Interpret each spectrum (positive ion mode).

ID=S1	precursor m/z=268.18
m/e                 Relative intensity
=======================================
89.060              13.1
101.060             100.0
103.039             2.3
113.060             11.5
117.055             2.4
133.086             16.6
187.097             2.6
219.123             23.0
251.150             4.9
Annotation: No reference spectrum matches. No formula scored well. Low-mass fragments fit 89.060 C4H9O2+. Elutes at 4.1 min.

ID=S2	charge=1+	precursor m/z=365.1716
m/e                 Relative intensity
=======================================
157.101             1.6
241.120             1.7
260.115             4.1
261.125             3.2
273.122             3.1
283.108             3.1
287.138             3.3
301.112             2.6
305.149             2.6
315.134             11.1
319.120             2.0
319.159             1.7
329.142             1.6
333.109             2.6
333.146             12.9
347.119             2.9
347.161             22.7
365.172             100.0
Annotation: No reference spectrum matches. No formula scored well. Low-mass fragments fit 157.101 C12H13+. Elutes at 4.1 min.

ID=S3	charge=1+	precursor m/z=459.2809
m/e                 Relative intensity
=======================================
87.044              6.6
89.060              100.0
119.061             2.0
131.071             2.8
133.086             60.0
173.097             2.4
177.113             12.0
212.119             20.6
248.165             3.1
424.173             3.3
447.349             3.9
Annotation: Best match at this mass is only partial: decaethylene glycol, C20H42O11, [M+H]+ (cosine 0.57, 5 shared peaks). No formula scored well. Low-mass fragments fit 133.086 C6H13O3+, 89.060 C4H9O2+, 87.044 C4H7O2+. Possible markers: 133.086 (polyethylene glycol unit), 89.060 (polyethylene glycol unit). Elutes at 4.1 min.

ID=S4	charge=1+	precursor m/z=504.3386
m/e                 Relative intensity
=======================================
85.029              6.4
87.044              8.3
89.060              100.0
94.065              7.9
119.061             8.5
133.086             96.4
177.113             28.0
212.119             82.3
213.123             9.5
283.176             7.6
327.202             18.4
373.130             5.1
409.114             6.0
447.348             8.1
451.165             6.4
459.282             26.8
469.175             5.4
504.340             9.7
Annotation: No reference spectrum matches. No formula scored well. Low-mass fragments fit 133.086 C6H13O3+, 119.061 C7H7N2+, 94.065 C6H8N+, 89.060 C4H9O2+, 87.044 C4H7O2+, 85.029 C4H5O2+. Possible markers: 133.086 (polyethylene glycol unit), 89.060 (polyethylene glycol unit). Elutes at 4.1 min.

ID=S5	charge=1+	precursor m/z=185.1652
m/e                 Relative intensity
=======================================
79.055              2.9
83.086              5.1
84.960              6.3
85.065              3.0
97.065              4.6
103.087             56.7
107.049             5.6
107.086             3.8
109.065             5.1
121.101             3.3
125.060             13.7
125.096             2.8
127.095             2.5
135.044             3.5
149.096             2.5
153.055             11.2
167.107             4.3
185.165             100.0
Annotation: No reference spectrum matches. No formula scored well. Low-mass fragments fit 103.087 C4H11N2O+, 97.065 C6H9O+, 85.065 C5H9O+, 83.086 C6H11+. Elutes at 4.1 min.

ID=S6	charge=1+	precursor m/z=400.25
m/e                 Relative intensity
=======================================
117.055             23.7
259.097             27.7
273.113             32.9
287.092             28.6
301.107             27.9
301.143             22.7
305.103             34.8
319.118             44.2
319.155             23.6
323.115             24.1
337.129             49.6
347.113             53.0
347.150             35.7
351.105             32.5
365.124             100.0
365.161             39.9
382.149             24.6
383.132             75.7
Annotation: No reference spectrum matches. No formula scored well. Low-mass fragments fit 117.055 C5H9O3+. Elutes at 4.1 min.

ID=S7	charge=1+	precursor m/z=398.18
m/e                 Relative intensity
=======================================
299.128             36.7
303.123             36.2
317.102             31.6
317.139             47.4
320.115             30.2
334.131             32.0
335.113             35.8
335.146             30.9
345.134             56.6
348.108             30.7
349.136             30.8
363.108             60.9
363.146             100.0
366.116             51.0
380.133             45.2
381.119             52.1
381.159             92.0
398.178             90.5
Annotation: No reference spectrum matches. No formula scored well. Elutes at 4.1 min.

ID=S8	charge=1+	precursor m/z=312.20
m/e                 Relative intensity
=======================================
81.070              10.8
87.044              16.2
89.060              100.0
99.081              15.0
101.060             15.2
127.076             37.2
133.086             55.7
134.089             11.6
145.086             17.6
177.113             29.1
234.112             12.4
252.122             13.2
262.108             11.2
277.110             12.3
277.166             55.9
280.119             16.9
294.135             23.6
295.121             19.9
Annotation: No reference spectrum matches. No formula scored well. Low-mass fragments fit 133.086 C6H13O3+, 127.076 C7H11O2+, 101.060 C5H9O2+, 99.081 C6H11O+, 89.060 C4H9O2+, 87.044 C4H7O2+, 81.070 C6H9+. Possible markers: 133.086 (polyethylene glycol unit), 89.060 (polyethylene glycol unit). Elutes at 4.1 min.

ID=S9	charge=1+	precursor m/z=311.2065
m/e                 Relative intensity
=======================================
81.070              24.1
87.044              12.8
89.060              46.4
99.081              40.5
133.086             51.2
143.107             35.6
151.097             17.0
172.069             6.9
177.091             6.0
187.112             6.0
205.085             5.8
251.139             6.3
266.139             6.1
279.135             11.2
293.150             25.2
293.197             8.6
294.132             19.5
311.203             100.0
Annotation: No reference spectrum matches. No formula scored well. Low-mass fragments fit 133.086 C6H13O3+, 99.081 C6H11O+, 89.060 C4H9O2+, 87.044 C4H7O2+, 81.070 C6H9+. Possible markers: 133.086 (polyethylene glycol unit), 89.060 (polyethylene glycol unit). Elutes at 4.2 min.

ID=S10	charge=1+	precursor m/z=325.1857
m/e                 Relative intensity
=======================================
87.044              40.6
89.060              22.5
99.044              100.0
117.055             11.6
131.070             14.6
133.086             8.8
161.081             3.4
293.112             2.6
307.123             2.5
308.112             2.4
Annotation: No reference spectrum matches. No formula scored well. Low-mass fragments fit 133.086 C6H13O3+, 131.070 C6H11O3+, 117.055 C5H9O3+, 99.044 C5H7O2+, 89.060 C4H9O2+, 87.044 C4H7O2+. Possible markers: 89.060 (polyethylene glycol unit). Elutes at 4.2 min.

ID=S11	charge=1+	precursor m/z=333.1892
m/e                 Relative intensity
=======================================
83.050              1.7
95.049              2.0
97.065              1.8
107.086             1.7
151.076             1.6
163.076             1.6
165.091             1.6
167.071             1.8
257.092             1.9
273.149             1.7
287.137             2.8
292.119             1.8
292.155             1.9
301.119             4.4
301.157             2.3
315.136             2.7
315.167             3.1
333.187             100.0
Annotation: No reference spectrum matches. No formula scored well. Low-mass fragments fit 107.086 C8H11+, 97.065 C6H9O+, 95.049 C6H7O+, 83.050 C5H7O+. Elutes at 4.2 min.

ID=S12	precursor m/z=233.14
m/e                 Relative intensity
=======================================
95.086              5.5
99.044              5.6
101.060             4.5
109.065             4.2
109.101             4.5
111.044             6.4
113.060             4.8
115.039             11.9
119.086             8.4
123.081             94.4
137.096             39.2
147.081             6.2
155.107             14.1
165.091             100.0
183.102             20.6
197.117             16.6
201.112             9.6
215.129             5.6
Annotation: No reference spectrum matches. No formula scored well. Low-mass fragments fit 115.039 C5H7O3+, 99.044 C5H7O2+, 95.086 C7H11+. Elutes at 4.2 min.

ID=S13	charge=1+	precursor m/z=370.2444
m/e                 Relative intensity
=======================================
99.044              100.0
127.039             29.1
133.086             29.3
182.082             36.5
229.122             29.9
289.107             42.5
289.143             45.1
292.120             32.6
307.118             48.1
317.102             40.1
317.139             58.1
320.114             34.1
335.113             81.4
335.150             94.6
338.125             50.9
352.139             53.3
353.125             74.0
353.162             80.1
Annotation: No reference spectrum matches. No formula scored well. Low-mass fragments fit 133.086 C6H13O3+, 127.039 C6H7O3+, 99.044 C5H7O2+. Possible markers: 133.086 (polyethylene glycol unit). Elutes at 4.2 min.

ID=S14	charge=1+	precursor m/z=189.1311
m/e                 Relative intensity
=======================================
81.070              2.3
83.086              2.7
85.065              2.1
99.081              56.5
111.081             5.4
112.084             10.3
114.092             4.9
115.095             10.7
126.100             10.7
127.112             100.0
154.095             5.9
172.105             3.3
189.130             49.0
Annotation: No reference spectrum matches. No formula scored well. Low-mass fragments fit 127.112 C8H15O+, 99.081 C6H11O+. Elutes at 4.2 min.

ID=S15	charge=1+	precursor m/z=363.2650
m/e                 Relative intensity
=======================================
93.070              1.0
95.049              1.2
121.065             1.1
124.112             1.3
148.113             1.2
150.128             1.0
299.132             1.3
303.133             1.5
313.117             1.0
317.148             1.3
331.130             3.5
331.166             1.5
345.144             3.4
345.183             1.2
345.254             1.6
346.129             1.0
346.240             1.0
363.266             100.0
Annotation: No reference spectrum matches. No formula scored well. Low-mass fragments fit 150.128 C10H16N+, 148.113 C10H14N+, 124.112 C8H14N+, 121.065 C8H9O+, 95.049 C6H7O+, 93.070 C7H9+. Elutes at 4.2 min.

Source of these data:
Source given for the study: environmental samples
Acquired on: Q Exactive
Extract: solid-phase extraction (PPL)
Setting: coral reef, Moorea
Material: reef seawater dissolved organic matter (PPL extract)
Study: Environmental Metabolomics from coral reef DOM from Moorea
